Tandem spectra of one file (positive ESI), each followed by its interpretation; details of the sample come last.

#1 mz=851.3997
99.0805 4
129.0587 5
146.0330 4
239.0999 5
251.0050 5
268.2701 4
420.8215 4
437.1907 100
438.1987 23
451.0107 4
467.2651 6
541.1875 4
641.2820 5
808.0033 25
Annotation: Tentative composition C48H60NaO12+. This scan alone may not settle the call. It comes off at 5.1 min.
Annotated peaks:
m/z 99.0805 C6H11O+
m/z 467.2651 C25H39O8+
m/z 541.1875 C32H29O8+

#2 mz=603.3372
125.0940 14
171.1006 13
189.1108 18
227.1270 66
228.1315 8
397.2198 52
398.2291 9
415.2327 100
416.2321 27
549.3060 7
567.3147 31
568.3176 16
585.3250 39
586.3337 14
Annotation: Tentative composition C30H51O12+. It comes off at 5.1 min.
Annotated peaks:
m/z 171.1006 C9H15O3+
m/z 189.1108 C9H17O4+
m/z 227.1270 C12H19O4+
m/z 397.2198 C21H33O7+
m/z 415.2327 C21H35O8+
m/z 549.3060 C30H45O9+
m/z 567.3147 C30H47O10+
m/z 585.3250 C30H49O11+
m/z 586.3337 C30H50O11+•

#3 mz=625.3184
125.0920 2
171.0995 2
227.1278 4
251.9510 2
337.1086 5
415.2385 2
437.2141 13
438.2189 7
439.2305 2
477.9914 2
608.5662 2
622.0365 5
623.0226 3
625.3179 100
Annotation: Tentative composition C30H50NaO12+. This scan alone may not settle the call. It comes off at 5.1 min.

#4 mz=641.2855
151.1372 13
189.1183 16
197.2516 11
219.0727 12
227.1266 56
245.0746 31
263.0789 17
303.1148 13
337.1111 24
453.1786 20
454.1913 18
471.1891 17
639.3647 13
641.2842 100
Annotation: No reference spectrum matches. Formula: undetermined. It comes off at 5.1 min.

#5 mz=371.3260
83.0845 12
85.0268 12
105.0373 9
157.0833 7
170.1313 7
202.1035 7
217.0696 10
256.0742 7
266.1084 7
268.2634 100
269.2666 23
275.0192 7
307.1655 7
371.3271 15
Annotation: Tentative composition C21H43N2O3+. It comes off at 5.1 min.
Annotated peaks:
m/z 83.0845 C6H11+
m/z 268.2634 C17H34NO+
m/z 371.3271 C21H43N2O3+ (precursor)

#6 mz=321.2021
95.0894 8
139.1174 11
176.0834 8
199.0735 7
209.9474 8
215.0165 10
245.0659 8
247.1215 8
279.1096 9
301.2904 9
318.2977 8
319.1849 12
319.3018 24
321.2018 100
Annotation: Tentative composition C17H30NaO4+. This ion alone may not settle the call. It comes off at 5.1 min.

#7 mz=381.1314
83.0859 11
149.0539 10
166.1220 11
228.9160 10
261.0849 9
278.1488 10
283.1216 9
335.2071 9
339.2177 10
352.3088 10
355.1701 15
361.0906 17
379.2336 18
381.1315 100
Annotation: Tentative composition C20H22NaO6+. This scan alone may not settle the call. It comes off at 5.2 min.

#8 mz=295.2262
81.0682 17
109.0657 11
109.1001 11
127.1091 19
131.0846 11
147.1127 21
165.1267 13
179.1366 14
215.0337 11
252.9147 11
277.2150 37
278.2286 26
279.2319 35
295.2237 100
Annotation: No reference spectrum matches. Formula: undetermined. Precursor loses H2O to 277.2150. By mass alone: 109.1001 C8H13+. It comes off at 5.2 min.

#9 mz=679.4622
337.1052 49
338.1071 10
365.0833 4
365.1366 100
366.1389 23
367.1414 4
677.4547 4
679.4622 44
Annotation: Tentative composition C33H68NaO12+. This ion alone may not settle the call. It comes off at 5.2 min.

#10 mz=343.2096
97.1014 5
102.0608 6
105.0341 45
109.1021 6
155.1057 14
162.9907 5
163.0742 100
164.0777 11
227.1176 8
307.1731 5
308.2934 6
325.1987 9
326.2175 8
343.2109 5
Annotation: C18H31O6+; most likely C18H30O6 as [M+H]+. No structure assigned. This scan alone may not settle the call. It comes off at 5.3 min.
Candidates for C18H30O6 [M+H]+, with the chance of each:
0.31 COC1COC(=O)CCCC(C)C(OC)COC(=O)CC=CC1C
0.69 not listed
Annotated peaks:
m/z 97.1014 C7H13+
m/z 105.0341 C7H5O+
m/z 155.1057 C9H15O2+
m/z 163.0742 C10H11O2+
m/z 325.1987 C18H29O5+
m/z 343.2109 C18H31O6+ (precursor)

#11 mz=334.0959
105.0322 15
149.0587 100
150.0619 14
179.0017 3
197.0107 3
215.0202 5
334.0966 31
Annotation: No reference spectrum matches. Formula: undetermined. It comes off at 5.3 min.

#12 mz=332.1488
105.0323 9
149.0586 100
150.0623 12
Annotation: [M+NH4]+ of C18H18O5; probably Diethylene glycol dibenzoate, O=C(OCCOCCOC(=O)c1ccccc1)c1ccccc1 or a near isomer. It comes off at 5.3 min.
Candidates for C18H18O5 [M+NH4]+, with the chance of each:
0.49 Diethylene glycol dibenzoate, O=C(OCCOCCOC(=O)c1ccccc1)c1ccccc1
0.51 not listed
Annotated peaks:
m/z 149.0586 C9H9O2+

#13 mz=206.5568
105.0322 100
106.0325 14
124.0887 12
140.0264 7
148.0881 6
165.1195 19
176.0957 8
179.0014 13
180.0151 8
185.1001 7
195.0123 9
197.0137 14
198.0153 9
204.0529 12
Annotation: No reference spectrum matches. Formula: undetermined. It comes off at 5.3 min.

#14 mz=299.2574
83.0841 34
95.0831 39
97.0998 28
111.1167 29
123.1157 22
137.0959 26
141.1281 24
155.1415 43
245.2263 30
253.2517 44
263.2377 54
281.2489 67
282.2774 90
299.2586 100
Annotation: Composition C18H35O3+; not identified further. It comes off at 5.4 min.

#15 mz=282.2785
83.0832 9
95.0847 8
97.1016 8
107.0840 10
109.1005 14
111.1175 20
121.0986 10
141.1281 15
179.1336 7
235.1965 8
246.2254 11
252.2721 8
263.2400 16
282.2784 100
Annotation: Composition C18H36NO+; not identified further. It comes off at 5.4 min.

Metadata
Source: Homo sapiens
Instrument: maXis
Material: feces
Dataset: Danone fermentation study
